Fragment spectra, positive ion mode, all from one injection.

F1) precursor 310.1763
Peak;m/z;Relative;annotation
1;70.0655;0.86;C4H8N+
2;71.0688;0.04;
3;84.0809;0.08;C5H10N+
4;86.0967;0.05;C5H12N+
5;98.0602;0.23;C5H8NO+
6;110.0714;0.02;
7;116.0708;0.21;C5H10NO2+ (loss of C10H14N2O2)
8;126.0553;0.23;C6H8NO2+ (loss of C9H16N2O2)
9;130.0865;0.03;
10;136.0761;0.21;C8H10NO+ (loss of C7H14N2O3)
11;148.0606;0.02;
12;167.1181;0.06;C9H15N2O+ (loss of C6H9NO3)
13;176.0660;0.03;
14;195.1134;0.16;C10H15N2O2+ (loss of C5H9NO2)
15;196.0212;0.03;
16;196.1169;0.02;
17;213.0484;0.02;
18;213.1237;1.00;C10H17N2O3+ (loss of C5H7NO)
19;214.1273;0.13;
20;310.1763;0.45;precursor
Identity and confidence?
Likely Pro-Pro-Pro, O=C(O)C1CCCN1C(=O)C1CCCN1C(=O)C1CCCN1 or a close isomer (C15H23N3O4, [M+H]+). Class: Polypeptides. It comes off at 0.4 min.
Chance of each structure for C15H23N3O4 [M+H]+: Pro-Pro-Pro, O=C(O)C1CCCN1C(=O)C1CCCN1C(=O)C1CCCN1 (77%); none of these (23%)

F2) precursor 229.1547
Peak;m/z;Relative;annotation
1;58.0656;0.02;C3H8N+ (loss of C8H13NO3)
2;60.0813;0.03;C3H10N+ (loss of C8H11NO3)
3;70.0655;0.21;C4H8N+ (loss of C7H13NO3)
4;72.0811;0.09;C4H10N+ (loss of C7H11NO3)
5;74.0603;0.02;C3H8NO+ (loss of C8H13NO2)
6;84.0445;0.03;C4H6NO+ (loss of C7H15NO2)
7;84.0809;0.04;C5H10N+ (loss of C6H11NO3)
8;86.0603;0.02;C4H8NO+ (loss of C7H13NO2)
9;86.0966;0.08;C5H12N+ (loss of C6H9NO3)
10;88.0395;0.02;C3H6NO2+ (loss of C8H15NO)
11;110.0717;0.02;
12;116.0708;0.03;C5H10NO2+ (loss of C6H11NO)
13;129.1025;0.03;C6H13N2O+ (loss of C5H8O2)
14;142.0865;0.13;C7H12NO2+ (loss of C4H9NO)
15;159.0330;0.03;
16;167.0812;0.02;C8H11N2O2+ (loss of C3H10O)
17;183.1131;0.02;C9H15N2O2+ (loss of C2H6O)
18;184.1083;0.02;
19;203.0233;0.04;
20;206.8911;0.03;
21;211.9404;0.02;
22;229.1548;1.00;precursor
Annotation?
Tentative composition C11H21N2O3+. It comes off at 0.4 min.

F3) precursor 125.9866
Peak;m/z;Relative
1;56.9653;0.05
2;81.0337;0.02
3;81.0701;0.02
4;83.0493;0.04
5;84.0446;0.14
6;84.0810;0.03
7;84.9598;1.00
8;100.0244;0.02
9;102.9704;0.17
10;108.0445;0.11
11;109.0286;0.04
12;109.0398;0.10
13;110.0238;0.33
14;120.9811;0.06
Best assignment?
Probably not a sample metabolite as such: calcium adduct ion, CaC3H4NO2+. It comes off at 0.5 min.

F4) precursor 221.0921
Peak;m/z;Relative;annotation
1;70.0655;0.06;C4H8N+ (loss of C7H5NO3)
2;74.0603;0.04;C3H8NO+ (loss of C8H5NO2)
3;84.0809;0.03;
4;86.0965;0.20;
5;94.0652;0.04;
6;129.1025;0.03;
7;130.0655;0.32;C9H8N+ (loss of C2H5NO3)
8;131.0690;0.04;
9;132.0447;0.11;C8H6NO+ (loss of C3H7NO2)
10;148.0760;0.03;
11;150.0586;0.06;
12;157.0762;0.18;C10H9N2+ (loss of CH2O2 + H2O)
13;158.0601;0.59;C10H8NO+ (loss of CH5NO2)
14;159.0637;0.05;
15;164.9303;0.05;
16;165.0548;0.03;
17;175.0869;1.00;C10H11N2O+ (loss of CH2O2)
18;176.0903;0.11;
19;186.0554;0.03;
20;203.0823;0.05;C11H11N2O2+ (loss of H2O)
21;204.0655;0.04;C11H10NO3+ (loss of NH3)
22;221.0921;0.12;precursor
Which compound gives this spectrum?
[M+H]+ of C11H12N2O3; best candidate, uncertain: Oxindolylalanine, NC(CC1C(=O)Nc2ccccc21)C(=O)O. It comes off at 0.4 min.
Chance of each structure for C11H12N2O3 [M+H]+: Oxindolylalanine, NC(CC1C(=O)Nc2ccccc21)C(=O)O (61%); O=C(O)C1CC2c3ccccc3NOC2N1 (4%); 2-(3-amino-2-oxo-3,4-dihydro-1H-quinolin-4-yl)acetic acid, NC1C(=O)Nc2ccccc2C1CC(=O)O (4%); O=C(O)C1CC2(O)c3ccccc3NC2N1 (3%); none of these (28%)

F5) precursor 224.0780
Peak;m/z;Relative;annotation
1;70.0655;0.09;C4H8N+ (loss of C4H2N4O3)
2;84.0809;0.07;C5H10N+ (loss of C3N4O3)
3;86.0965;0.03;
4;137.9646;0.03;
5;141.9589;0.02;
6;155.9749;0.04;
7;156.9827;0.02;
8;165.0548;0.02;
9;177.9566;0.02;
10;178.0726;1.00;C7H8N5O+ (loss of CH2O2)
11;179.0760;0.07;
12;181.0974;0.05;
13;200.9731;0.03;
14;206.0679;0.03;
15;209.0924;0.20;
16;224.0779;0.28;precursor
Identity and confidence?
[M+H]+ of C8H9N5O3; best candidate, uncertain: 2-[(6-oxo-1,7-dihydropurin-2-yl)amino]propanoic acid, CC(Nc1nc2nc[nH]c2c(=O)[nH]1)C(=O)O. It comes off at 0.4 min.
Chance of each structure for C8H9N5O3 [M+H]+: 2-[(6-oxo-1,7-dihydropurin-2-yl)amino]propanoic acid, CC(Nc1nc2nc[nH]c2c(=O)[nH]1)C(=O)O (56%); none of these (44%)

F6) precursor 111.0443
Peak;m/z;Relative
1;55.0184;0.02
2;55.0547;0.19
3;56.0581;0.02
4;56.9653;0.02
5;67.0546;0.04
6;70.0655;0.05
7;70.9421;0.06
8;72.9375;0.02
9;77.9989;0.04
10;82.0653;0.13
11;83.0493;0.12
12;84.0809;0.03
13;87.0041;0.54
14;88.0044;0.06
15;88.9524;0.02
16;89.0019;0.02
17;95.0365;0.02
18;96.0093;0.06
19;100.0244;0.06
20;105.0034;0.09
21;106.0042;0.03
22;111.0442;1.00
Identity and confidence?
Likely formula C6H6O2 ([M+H]+, ion C6H7O2+). It comes off at 0.4 min.

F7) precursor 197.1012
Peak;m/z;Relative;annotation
1;70.0655;0.10;C4H8N+ (loss of C2H6N3NaO2)
2;71.0494;0.07;C4H7O+ (loss of C2H7N4NaO)
3;73.0288;0.08;C3H5O2+ (loss of C3H9N4Na)
4;80.9481;0.17;
5;84.0809;0.13;C5H10N+ (loss of CH4N3NaO2)
6;95.0604;0.07;C5H7N2+ (loss of CH7N2NaO2)
7;96.0445;0.13;C5H6NO+ (loss of CH8N3NaO)
8;98.0213;0.33;C2H5NNaO2+ (loss of C4H9N3)
9;110.0602;0.07;
10;110.0966;0.07;
11;123.0807;0.11;
12;126.0552;0.07;
13;137.0688;0.08;C5H10N2NaO+ (loss of CH4N2O)
14;138.0531;0.15;C5H9NNaO2+ (loss of CH5N3)
15;138.0666;0.18;C6H8N3O+ (loss of H6NNaO)
16;139.0760;0.09;
17;151.0993;0.08;
18;152.0707;0.21;
19;152.0822;0.13;
20;179.0907;0.23;C6H12N4NaO+ (loss of H2O)
21;180.0765;0.15;
22;197.1009;1.00;precursor
Identity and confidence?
Likely formula C6H14N4O2 ([M+Na]+, ion C6H14N4NaO2+). It comes off at 0.3 min.
Chance of each structure for C6H14N4O2 [M+Na]+: Arginine, NC(N)=NCCCC(N)C(=O)O (26%); Hexanedihydrazide, NNC(=O)CCCCC(=O)NN (7%); Isobutylidenediurea, CC(C)C(NC(N)=O)NC(N)=O (3%); none of these (64%)

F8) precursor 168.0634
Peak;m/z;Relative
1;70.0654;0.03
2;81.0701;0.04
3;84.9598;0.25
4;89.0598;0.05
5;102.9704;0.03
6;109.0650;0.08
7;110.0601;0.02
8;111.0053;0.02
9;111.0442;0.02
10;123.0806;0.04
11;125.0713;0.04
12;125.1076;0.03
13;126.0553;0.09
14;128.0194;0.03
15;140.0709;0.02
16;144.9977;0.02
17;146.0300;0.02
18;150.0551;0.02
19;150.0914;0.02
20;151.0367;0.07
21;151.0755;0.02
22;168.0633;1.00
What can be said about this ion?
The ion is C6H11NNaO3+. Another ion of the same compound would help confirm this. It comes off at 0.4 min.

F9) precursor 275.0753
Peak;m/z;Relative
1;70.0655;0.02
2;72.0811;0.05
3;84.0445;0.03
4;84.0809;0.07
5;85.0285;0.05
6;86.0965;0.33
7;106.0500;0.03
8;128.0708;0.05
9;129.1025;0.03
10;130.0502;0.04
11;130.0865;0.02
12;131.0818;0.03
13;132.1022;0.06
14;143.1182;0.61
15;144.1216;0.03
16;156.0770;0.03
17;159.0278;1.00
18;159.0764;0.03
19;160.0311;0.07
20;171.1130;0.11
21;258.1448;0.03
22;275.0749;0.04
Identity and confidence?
[M+Na]+ of C10H12N4O4, probably Deoxyinosine, O=c1[nH]cnc2c1ncn2C1CC(O)C(CO)O1. It comes off at 0.4 min.

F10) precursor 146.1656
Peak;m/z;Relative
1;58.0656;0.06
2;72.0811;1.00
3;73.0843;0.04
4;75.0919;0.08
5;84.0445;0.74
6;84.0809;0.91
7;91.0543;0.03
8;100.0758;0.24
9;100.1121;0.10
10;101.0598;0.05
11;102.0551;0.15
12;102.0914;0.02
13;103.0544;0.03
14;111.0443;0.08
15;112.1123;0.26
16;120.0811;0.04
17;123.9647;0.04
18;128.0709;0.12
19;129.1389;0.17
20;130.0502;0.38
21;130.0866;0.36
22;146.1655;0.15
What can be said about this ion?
[M+H]+ of C7H19N3: spermidine, NCCCCNCCCN. Much of the strong signal is not assigned to this ion. It comes off at 0.5 min.

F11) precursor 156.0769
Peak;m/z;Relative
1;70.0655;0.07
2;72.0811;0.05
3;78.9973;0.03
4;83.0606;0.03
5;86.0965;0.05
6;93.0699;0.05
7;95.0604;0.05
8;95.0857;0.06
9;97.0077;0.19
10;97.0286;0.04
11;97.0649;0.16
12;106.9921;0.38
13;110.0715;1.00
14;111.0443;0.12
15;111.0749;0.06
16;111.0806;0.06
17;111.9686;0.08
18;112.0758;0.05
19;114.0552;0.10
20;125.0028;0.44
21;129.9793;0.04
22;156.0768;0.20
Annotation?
[M+H]+ of C6H9N3O2, probably histidine, NC(Cc1c[nH]cn1)C(=O)O. It comes off at 0.5 min.

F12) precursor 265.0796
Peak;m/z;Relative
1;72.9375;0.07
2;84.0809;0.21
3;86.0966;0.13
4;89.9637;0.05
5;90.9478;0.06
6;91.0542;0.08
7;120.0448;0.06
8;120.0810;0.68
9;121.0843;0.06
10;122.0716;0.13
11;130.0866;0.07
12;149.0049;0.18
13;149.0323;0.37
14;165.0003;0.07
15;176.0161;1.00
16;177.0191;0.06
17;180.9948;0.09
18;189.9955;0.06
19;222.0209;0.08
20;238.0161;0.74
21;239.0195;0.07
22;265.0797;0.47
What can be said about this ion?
The ion is C10H14N2NaO5+. It comes off at 0.5 min.

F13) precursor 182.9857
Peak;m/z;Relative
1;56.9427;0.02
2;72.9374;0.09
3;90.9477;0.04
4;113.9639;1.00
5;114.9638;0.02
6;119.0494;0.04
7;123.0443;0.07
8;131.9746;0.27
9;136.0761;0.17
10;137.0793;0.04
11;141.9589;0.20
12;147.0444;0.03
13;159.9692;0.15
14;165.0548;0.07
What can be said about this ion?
Probably not a sample metabolite as such: iron adduct ion, FeC5H7N2O2+. It comes off at 0.5 min.

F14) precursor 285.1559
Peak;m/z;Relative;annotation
1;58.0656;0.09;C3H8N+
2;70.0654;0.34;C4H8N+
3;72.0811;0.12;C4H10N+
4;84.0809;0.04;C5H10N+
5;86.0965;0.08;C5H12N+ (loss of C7H9N3O4)
6;110.0714;0.08;C5H8N3+ (loss of C7H13NO4)
7;112.0758;0.11;C6H10NO+ (loss of C6H11N3O3)
8;116.0708;0.13;C5H10NO2+ (loss of C7H11N3O2)
9;128.0821;0.12;C5H10N3O+ (loss of C7H11NO3)
10;139.0871;0.05;C7H11N2O+ (loss of C5H10N2O3)
11;140.0710;0.06;C7H10NO2+ (loss of C5H11N3O2)
12;152.1182;0.05;C8H14N3+ (loss of C4H7NO4)
13;153.0409;0.46;C5H5N4O2+ (loss of C7H16O2)
14;158.0813;0.06;C7H12NO3+ (loss of C5H9N3O)
15;169.1337;0.04;C9H17N2O+ (loss of C3H4N2O3)
16;180.1133;0.54;C9H14N3O+ (loss of C3H7NO3)
17;181.1169;0.06;
18;182.1292;0.05;C9H16N3O+ (loss of C3H5NO3)
19;198.1243;0.05;C9H16N3O2+ (loss of C3H5NO2)
20;243.1451;0.28;C10H19N4O3+ (loss of C2H2O)
21;267.1453;0.12;C12H19N4O3+ (loss of H2O)
22;285.1557;1.00;precursor
What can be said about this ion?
Likely formula C12H20N4O4 ([M+H]+, ion C12H21N4O4+). Class: Carboxylic acids and derivatives. It comes off at 0.4 min.

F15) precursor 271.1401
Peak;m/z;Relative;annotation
1;70.0655;0.52;C4H8N+
2;72.0811;0.06;C4H10N+ (loss of C7H9N3O4)
3;84.0809;0.05;C5H10N+ (loss of C6H9N3O4)
4;86.0965;0.06;C5H12N+ (loss of C6H7N3O4)
5;110.0715;0.04;C5H8N3+ (loss of C6H11NO4)
6;112.0759;0.05;C6H10NO+ (loss of C5H9N3O3)
7;114.0664;0.18;C4H8N3O+ (loss of C7H11NO3)
8;116.0708;0.17;C5H10NO2+ (loss of C6H9N3O2)
9;127.0870;0.04;C6H11N2O+ (loss of C5H8N2O3)
10;137.0462;0.15;C5H5N4O+ (loss of C6H14O3)
11;138.0495;0.09;
12;139.0870;0.05;C7H11N2O+ (loss of C4H8N2O3)
13;158.0812;0.10;C7H12NO3+ (loss of C4H7N3O)
14;166.0977;0.55;C8H12N3O+ (loss of C3H7NO3)
15;167.1010;0.05;
16;168.1133;0.04;C8H14N3O+ (loss of C3H5NO3)
17;169.1337;0.14;C9H17N2O+ (loss of C2H2N2O3)
18;184.1085;0.04;C8H14N3O2+ (loss of C3H5NO2)
19;197.1288;0.05;C10H17N2O2+ (loss of CH2N2O2)
20;229.1296;0.26;C9H17N4O3+ (loss of C2H2O)
21;253.1293;0.09;C11H17N4O3+ (loss of H2O)
22;271.1402;1.00;precursor
Best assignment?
[M+H]+ of C11H18N4O4; best candidate, uncertain: CC(=O)NC(CCCNc1nc(O)c(C)[nH]1)C(=O)O. Class: Carboxylic acids and derivatives. It comes off at 0.3 min.
Chance of each structure for C11H18N4O4 [M+H]+: CC(=O)NC(CCCNc1nc(O)c(C)[nH]1)C(=O)O (53%); none of these (47%)

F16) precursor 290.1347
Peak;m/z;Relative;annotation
1;70.0291;0.17;C3H4NO+
2;70.0655;0.13;C4H8N+
3;72.0811;0.78;C4H10N+
4;74.0603;0.14;C3H8NO+
5;84.0809;0.18;C5H10N+
6;86.0965;1.00;C5H12N+
7;100.0758;0.12;C5H10NO+ (loss of C6H10N2O5)
8;118.0865;0.54;C5H12NO2+ (loss of C6H8N2O4)
9;127.0505;0.20;C5H7N2O2+ (loss of C6H13NO4)
10;129.1025;0.31;C6H13N2O+ (loss of C5H7NO5)
11;145.0608;0.26;C5H9N2O3+ (loss of C6H11NO3)
12;145.0975;0.25;C6H13N2O2+ (loss of C5H7NO4)
13;159.0279;0.32;C4H5N3O4+•
14;159.0764;0.35;C6H11N2O3+ (loss of C5H9NO3)
15;173.0560;0.21;C6H9N2O4+ (loss of C5H11NO2)
16;173.0924;0.16;C7H13N2O3+ (loss of C4H7NO3)
17;174.0388;0.22;
18;175.0229;0.29;C4H5N3O5+•
19;175.1081;0.16;C7H15N2O3+ (loss of C4H5NO3)
20;204.1024;0.12;
21;226.1186;0.38;C10H16N3O3+ (loss of CH2O2 + H2O)
22;272.1608;0.13;
Annotation?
[M+H]+ of C11H19N3O6; a weak lead is Asp-Gly-Val, CC(C)C(NC(=O)CNC(=O)C(N)CC(=O)O)C(=O)O or something close to it. It comes off at 0.4 min.
Chance of each structure for C11H19N3O6 [M+H]+: Asp-Gly-Val, CC(C)C(NC(=O)CNC(=O)C(N)CC(=O)O)C(=O)O (41%); Gly-Asp-Val, CC(C)C(NC(=O)C(CC(=O)O)NC(=O)CN)C(=O)O (6%); none of these (53%)

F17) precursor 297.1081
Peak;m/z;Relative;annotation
1;70.0291;0.47;C3H4NO+
2;74.0239;0.14;C2H4NO2+
3;84.0809;0.05;C5H10N+
4;88.0394;0.05;C3H6NO2+
5;107.0493;0.05;C7H7O+ (loss of C6H10N2O5)
6;119.0494;0.06;C8H7O+ (loss of C5H10N2O5)
7;123.0443;0.09;C7H7O2+ (loss of C6H10N2O4)
8;136.0761;1.00;C8H10NO+ (loss of C5H7NO5)
9;137.0795;0.10;
10;146.0601;0.04;C9H8NO+ (loss of C4H9NO5)
11;147.0444;0.09;C9H7O2+ (loss of C4H10N2O4)
12;152.0569;0.06;
13;165.0548;0.53;C9H9O3+ (loss of C4H8N2O3)
14;166.0580;0.07;
15;166.0725;0.38;
16;182.0816;0.49;C9H12NO3+ (loss of C4H5NO3)
17;183.0849;0.06;
18;205.0976;0.06;C11H13N2O2+ (loss of C2H4O4)
19;234.0766;0.04;
20;251.1027;0.61;C12H15N2O4+ (loss of CH2O2)
21;252.1063;0.09;
22;297.1084;0.16;precursor
What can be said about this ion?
[M+H]+ of C13H16N2O6; best candidate, uncertain: NC(CC(=O)NC(Cc1ccc(O)cc1)C(=O)O)C(=O)O. It comes off at 0.5 min.
Chance of each structure for C13H16N2O6 [M+H]+: NC(CC(=O)NC(Cc1ccc(O)cc1)C(=O)O)C(=O)O (62%); Aspartyltyrosine, NC(CC(=O)O)C(=O)NC(Cc1ccc(O)cc1)C(=O)O (9%); none of these (29%)

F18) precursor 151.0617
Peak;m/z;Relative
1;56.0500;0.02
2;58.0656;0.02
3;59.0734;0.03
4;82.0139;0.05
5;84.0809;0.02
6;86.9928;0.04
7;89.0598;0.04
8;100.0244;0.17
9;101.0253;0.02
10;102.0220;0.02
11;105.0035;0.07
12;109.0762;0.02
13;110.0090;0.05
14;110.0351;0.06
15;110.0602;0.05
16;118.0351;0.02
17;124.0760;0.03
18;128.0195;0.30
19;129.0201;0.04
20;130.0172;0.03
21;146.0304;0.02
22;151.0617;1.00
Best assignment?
Tentative composition C5H12NO2S+. What was isolated is the M+1 isotope of that ion. It comes off at 0.5 min.

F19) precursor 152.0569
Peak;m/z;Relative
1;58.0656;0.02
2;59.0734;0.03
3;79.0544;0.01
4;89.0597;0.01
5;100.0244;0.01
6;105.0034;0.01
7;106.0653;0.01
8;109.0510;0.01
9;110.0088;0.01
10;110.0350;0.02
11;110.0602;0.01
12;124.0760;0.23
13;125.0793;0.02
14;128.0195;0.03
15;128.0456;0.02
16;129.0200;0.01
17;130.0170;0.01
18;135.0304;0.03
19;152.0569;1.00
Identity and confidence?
Tentative composition C5H6N5O+. It comes off at 0.4 min.

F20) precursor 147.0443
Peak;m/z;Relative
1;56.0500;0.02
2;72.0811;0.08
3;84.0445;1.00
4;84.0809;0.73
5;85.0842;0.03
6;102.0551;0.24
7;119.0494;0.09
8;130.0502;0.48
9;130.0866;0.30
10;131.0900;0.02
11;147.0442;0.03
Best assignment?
Low-mass fragments fit 84.0809 C5H10N+, 84.0445 C4H6NO+, 72.0811 C4H10N+. It comes off at 0.4 min.

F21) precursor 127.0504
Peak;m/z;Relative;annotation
1;56.0500;0.02;C3H6N+ (loss of C2HNO2)
2;56.9653;0.01;
3;81.0336;0.01;
4;81.0701;0.01;
5;82.0290;0.02;C4H4NO+ (loss of CH3NO)
6;82.0653;0.02;
7;83.0493;0.03;
8;84.0445;0.10;C4H6NO+ (loss of HNCO)
9;84.0810;0.01;
10;84.9598;0.13;
11;86.9928;0.01;
12;100.0245;0.02;
13;100.0758;0.04;
14;102.9704;0.02;
15;105.0035;0.02;
16;108.0445;0.03;
17;109.0286;0.02;
18;109.0398;0.08;C5H5N2O+ (loss of H2O)
19;110.0238;0.28;C5H4NO2+ (loss of NH3)
20;111.0271;0.02;
21;120.9810;0.01;
22;127.0505;1.00;precursor
Annotation?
Likely Thymine, Cc1cnc(O)nc1O or a close isomer (C5H6N2O2, [M+H]+). Class: Diazines. It comes off at 0.5 min.
Chance of each structure for C5H6N2O2 [M+H]+: Thymine, Cc1cnc(O)nc1O (43%); none of these (57%)

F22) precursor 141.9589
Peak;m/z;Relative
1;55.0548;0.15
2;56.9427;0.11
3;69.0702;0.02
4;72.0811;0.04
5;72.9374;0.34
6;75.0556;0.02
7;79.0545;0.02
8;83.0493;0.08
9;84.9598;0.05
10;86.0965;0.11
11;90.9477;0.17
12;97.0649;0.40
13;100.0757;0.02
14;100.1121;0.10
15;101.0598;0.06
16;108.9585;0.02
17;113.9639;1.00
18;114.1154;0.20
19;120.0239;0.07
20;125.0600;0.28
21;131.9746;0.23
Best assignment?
Likely inorganic or metal-containing ion. It comes off at 0.5 min.

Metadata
Source: Mus musculus
MS platform: Q Exactive
Preparation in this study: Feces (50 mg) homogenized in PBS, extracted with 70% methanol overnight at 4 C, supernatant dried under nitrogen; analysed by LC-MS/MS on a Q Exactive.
Material: feces
Treatment: mono-colonized with Closhidium histolytica
Title: Mono-Colonized GF Reporter Mice
